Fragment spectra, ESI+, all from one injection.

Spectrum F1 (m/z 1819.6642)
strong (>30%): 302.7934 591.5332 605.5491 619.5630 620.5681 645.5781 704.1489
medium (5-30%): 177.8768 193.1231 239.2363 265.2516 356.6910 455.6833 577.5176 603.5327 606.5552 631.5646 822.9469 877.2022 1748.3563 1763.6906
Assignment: Best ion formula, uncertain: C116H220NO12+. Another ion of the same compound would help confirm this. Some main peaks are unassigned, so the spectrum may be mixed. Retention time: 21.4 min. Energy setting: 30.

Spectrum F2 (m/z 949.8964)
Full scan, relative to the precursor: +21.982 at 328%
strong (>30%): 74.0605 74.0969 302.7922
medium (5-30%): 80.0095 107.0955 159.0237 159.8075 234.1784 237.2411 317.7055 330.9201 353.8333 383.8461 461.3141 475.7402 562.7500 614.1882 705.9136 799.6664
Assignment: No confident formula. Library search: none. Retention time: 21.4 min. Energy setting: 30.

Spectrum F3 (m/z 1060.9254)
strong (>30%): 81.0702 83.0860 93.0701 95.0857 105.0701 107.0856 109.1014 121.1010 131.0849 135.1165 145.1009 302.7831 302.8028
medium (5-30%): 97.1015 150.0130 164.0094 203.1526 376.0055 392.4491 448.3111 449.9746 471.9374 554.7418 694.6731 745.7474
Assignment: Best ion formula, uncertain: C69H122NO6+. Likely class: Glycerolipids. Retention time: 21.4 min. Energy setting: 30.
Assigned peaks: 745.7474 C53H95N+• | 694.6731 C44H88NO4+ | 145.1009 C11H13+ | 135.1165 C10H15+ | 131.0849 C10H11+ | 121.1010 C9H13+ | 109.1014 C8H13+ | 107.0856 C8H11+ | 105.0701 C8H9+ | 97.1015 C7H13+ | 95.0857 C7H11+ | 93.0701 C7H9+ | 83.0860 C6H11+ | 81.0702 C6H9+

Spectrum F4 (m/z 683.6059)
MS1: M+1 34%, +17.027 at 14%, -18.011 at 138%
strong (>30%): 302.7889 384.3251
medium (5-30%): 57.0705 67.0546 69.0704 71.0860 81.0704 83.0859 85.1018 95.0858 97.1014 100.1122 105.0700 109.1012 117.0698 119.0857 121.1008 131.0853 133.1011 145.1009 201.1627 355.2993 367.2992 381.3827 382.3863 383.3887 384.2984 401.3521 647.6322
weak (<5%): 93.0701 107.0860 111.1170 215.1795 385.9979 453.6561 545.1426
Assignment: No confident formula. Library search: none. Retention time: 21.4 min. Energy setting: 30.

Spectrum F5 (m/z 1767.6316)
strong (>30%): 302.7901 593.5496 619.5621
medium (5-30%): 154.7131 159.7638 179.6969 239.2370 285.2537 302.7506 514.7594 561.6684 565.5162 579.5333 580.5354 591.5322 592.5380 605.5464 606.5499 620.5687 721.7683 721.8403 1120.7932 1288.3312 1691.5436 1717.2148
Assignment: Best ion formula, uncertain: C112H216NO12+. Another ion of the same compound would help confirm this. Some main peaks are unassigned, so the spectrum may be mixed. Retention time: 21.4 min. Energy setting: 30.

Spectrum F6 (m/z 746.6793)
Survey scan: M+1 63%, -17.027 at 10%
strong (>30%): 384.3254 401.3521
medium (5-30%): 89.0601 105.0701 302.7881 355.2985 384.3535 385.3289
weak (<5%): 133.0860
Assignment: No confident formula. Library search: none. Retention time: 21.4 min. Energy setting: 30.

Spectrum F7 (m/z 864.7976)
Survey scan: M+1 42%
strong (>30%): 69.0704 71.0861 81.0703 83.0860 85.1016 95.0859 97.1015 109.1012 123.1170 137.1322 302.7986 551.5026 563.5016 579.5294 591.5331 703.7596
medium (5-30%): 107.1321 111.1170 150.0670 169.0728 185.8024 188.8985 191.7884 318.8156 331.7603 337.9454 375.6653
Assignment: Ion formula C54H106NO6+; adduct and structure open. Likely class: Glycerolipids. Retention time: 21.4 min. Energy setting: 30.
Assigned peaks: 169.0728 C8H11NO3+• | 150.0670 C9H10O2+• | 137.1322 C10H17+ | 123.1170 C9H15+ | 111.1170 C8H15+ | 109.1012 C8H13+ | 97.1015 C7H13+ | 95.0859 C7H11+ | 85.1016 C6H13+ | 83.0860 C6H11+ | 81.0703 C6H9+ | 71.0861 C5H11+ | 69.0704 C5H9+

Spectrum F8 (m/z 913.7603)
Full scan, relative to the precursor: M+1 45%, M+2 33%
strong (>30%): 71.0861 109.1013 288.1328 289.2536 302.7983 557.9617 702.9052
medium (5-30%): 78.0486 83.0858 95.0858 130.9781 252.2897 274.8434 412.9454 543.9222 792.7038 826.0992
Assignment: Best ion formula, uncertain: C56H106KO6+. Another ion of the same compound would help confirm this. Some main peaks are unassigned, so the spectrum may be mixed. Retention time: 21.4 min. Energy setting: 30.

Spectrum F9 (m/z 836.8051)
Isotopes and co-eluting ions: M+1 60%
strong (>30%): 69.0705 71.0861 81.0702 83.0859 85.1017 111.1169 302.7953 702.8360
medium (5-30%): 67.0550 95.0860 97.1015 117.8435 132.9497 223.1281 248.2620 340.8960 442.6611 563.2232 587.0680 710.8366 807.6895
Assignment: Best ion formula, uncertain: C53H106NO5+. Retention time: 21.4 min. Energy setting: 30.
Assigned peaks: 111.1169 C8H15+ | 97.1015 C7H13+ | 95.0860 C7H11+ | 85.1017 C6H13+ | 83.0859 C6H11+ | 81.0702 C6H9+ | 71.0861 C5H11+ | 69.0705 C5H9+ | 67.0550 C5H7+

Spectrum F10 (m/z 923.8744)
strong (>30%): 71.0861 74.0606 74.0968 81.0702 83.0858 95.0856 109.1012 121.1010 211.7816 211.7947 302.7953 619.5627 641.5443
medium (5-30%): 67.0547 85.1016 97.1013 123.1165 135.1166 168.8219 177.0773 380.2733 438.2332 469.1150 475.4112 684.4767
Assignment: Best ion formula, uncertain: C57H115N2O6+. Another ion of the same compound would help confirm this. The spectrum may be mixed. Retention time: 21.4 min. Energy setting: 30.
Assigned peaks: 619.5627 C35H75N2O6+ | 475.4112 C26H55N2O5+ | 135.1166 C10H15+ | 123.1165 C9H15+ | 121.1010 C9H13+ | 109.1012 C8H13+ | 97.1013 C7H13+ | 95.0856 C7H11+ | 85.1016 C6H13+ | 83.0858 C6H11+ | 81.0702 C6H9+ | 74.0968 C4H12N+ | 74.0606 C3H8NO+ | 71.0861 C5H11+ | 67.0547 C5H7+

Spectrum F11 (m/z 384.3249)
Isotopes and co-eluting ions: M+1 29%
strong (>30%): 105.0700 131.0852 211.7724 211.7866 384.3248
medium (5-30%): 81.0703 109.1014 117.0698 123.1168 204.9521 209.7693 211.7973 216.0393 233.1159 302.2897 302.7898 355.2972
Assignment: No confident formula. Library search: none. Retention time: 21.4 min. Energy setting: 30.

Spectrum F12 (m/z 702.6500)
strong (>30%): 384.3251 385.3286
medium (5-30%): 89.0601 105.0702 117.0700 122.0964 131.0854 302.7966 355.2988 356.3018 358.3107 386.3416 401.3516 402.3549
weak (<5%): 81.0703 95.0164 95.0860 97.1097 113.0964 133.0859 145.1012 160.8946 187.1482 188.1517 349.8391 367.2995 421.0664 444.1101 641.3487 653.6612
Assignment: No confident formula. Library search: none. The spectrum may be mixed. Retention time: 21.4 min. Energy setting: 30.

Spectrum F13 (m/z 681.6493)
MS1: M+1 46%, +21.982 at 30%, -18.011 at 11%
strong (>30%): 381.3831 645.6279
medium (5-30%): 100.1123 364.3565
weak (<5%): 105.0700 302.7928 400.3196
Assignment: Ion formula C42H85N2O4+; adduct and structure open. Retention time: 21.5 min. Energy setting: 30.

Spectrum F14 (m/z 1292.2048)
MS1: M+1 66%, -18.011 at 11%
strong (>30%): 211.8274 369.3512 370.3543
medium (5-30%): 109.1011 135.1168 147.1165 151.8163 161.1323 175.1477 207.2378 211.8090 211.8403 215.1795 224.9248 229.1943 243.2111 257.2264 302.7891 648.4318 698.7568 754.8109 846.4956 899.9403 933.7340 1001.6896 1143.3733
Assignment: No confident formula. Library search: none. Retention time: 21.5 min. Energy setting: 30.

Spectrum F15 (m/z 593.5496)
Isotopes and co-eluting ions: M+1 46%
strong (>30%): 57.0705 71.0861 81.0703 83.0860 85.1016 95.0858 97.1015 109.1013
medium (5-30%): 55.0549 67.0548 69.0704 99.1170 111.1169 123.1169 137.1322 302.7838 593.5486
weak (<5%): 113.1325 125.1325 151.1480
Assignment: Best ion formula, uncertain: C38H73O4+. Likely class: Glycerolipids. Retention time: 21.5 min. Energy setting: 30.
Assigned peaks: 593.5486 precursor | 151.1480 C11H19+ | 137.1322 C10H17+ | 125.1325 C9H17+ | 123.1169 C9H15+ | 111.1169 C8H15+ | 109.1013 C8H13+ | 99.1170 C7H15+ | 97.1015 C7H13+ | 95.0858 C7H11+ | 85.1016 C6H13+ | 83.0860 C6H11+ | 81.0703 C6H9+ | 71.0861 C5H11+ | 69.0704 C5H9+ | 67.0548 C5H7+ | 57.0705 C4H9+ | 55.0549 C4H7+

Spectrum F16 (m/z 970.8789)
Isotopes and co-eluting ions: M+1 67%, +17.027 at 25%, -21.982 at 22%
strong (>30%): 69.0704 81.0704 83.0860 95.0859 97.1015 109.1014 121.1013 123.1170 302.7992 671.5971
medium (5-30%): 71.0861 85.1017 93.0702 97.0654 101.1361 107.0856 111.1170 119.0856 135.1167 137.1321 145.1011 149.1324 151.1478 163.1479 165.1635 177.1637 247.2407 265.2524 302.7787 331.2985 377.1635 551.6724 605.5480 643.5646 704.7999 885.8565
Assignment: Best ion formula, uncertain: C62H116NO6+. Retention time: 21.5 min. Energy setting: 30.
Assigned peaks: 671.5971 C44H79O4+ | 265.2524 C18H33O+ | 177.1637 C13H21+ | 165.1635 C12H21+ | 163.1479 C12H19+ | 151.1478 C11H19+ | 149.1324 C11H17+ | 145.1011 C11H13+ | 137.1321 C10H17+ | 135.1167 C10H15+ | 123.1170 C9H15+ | 121.1013 C9H13+ | 119.0856 C9H11+ | 111.1170 C8H15+ | 109.1014 C8H13+ | 107.0856 C8H11+ | 97.1015 C7H13+ | 97.0654 C6H9O+ | 95.0859 C7H11+ | 93.0702 C7H9+ | 85.1017 C6H13+ | 83.0860 C6H11+ | 81.0704 C6H9+ | 71.0861 C5H11+ | 69.0704 C5H9+

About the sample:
MS platform: Thermo Q Exactive HF-X Orbitrap
Method: data-dependent MS2, positive mode
Run type: pooled QC
Sample metadata: material: Hep3B Cells; chromatography: Reversed phase; Thermo Accucore C30 (150 x 2.1mm,2.6um)
Study: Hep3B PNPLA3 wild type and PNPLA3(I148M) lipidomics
